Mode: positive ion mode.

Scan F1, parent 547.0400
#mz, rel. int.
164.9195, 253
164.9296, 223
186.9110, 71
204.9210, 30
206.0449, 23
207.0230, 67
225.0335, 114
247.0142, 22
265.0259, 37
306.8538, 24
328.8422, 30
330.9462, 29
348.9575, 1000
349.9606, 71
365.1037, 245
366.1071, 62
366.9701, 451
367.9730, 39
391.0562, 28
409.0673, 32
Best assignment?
Likely inorganic or metal-containing ion. RT 2.8 min.

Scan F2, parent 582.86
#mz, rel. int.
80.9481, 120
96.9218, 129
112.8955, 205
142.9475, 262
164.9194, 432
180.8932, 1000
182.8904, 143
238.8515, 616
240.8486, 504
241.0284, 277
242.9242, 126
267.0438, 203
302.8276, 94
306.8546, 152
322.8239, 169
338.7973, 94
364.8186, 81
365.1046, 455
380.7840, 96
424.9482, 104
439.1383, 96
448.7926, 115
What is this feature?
Likely inorganic or metal-containing ion. RT 2.8 min.

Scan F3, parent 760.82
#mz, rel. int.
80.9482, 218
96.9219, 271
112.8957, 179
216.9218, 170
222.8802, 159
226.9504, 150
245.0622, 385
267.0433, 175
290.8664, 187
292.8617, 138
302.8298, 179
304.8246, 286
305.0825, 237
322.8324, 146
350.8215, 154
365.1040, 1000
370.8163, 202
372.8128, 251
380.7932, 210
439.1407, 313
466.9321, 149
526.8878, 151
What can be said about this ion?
Likely salt cluster ion: C10H10O20ClNa12+. A better scan would help confirm this. RT 2.8 min.

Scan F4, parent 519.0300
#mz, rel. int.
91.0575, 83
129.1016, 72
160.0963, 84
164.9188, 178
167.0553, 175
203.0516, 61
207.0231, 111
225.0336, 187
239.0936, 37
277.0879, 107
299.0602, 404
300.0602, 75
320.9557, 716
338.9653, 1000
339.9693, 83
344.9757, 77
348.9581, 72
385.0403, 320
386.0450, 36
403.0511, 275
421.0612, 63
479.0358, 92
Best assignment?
Likely inorganic or metal-containing ion. A better scan would help confirm this. RT 2.9 min.

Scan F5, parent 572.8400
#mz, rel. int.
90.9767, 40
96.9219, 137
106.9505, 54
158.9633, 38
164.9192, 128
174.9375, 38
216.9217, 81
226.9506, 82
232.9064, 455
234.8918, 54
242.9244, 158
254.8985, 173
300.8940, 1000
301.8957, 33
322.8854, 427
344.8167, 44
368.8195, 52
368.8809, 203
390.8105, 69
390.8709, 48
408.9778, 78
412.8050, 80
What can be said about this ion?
Likely inorganic or metal-containing ion. RT 2.7 min.

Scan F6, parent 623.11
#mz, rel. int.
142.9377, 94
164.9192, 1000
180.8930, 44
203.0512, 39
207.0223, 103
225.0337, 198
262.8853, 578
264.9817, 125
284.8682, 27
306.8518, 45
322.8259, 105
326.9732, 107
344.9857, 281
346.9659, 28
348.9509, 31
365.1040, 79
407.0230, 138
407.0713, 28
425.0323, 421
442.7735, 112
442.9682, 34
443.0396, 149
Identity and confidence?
Likely inorganic or metal-containing ion. RT 2.9 min.

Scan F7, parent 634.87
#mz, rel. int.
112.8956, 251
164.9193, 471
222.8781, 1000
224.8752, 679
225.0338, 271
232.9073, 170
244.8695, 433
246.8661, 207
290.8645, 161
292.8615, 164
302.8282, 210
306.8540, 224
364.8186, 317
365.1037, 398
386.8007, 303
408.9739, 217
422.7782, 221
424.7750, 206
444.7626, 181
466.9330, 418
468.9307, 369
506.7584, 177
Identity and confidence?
Likely inorganic or metal-containing ion. RT 2.8 min.

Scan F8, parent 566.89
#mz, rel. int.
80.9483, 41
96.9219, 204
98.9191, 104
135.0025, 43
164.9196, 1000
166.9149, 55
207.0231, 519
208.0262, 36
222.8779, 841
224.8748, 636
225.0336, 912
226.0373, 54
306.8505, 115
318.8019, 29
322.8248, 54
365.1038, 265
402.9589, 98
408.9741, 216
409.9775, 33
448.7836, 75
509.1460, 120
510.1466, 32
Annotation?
Likely inorganic or metal-containing ion. RT 2.8 min.

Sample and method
Organism: Nostoc punctiforme
MS platform: Q Exactive
Preparation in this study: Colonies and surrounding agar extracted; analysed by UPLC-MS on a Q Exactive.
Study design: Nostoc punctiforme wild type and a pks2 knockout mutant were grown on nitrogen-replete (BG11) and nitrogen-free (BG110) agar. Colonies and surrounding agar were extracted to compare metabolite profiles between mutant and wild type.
This injection: strain: ATCC 29133 (PCC 73102); genotype: pks2 knockout; extract: agar surrounding colonies
Data set: Nostoc punctiforme ATCC 29133
Repository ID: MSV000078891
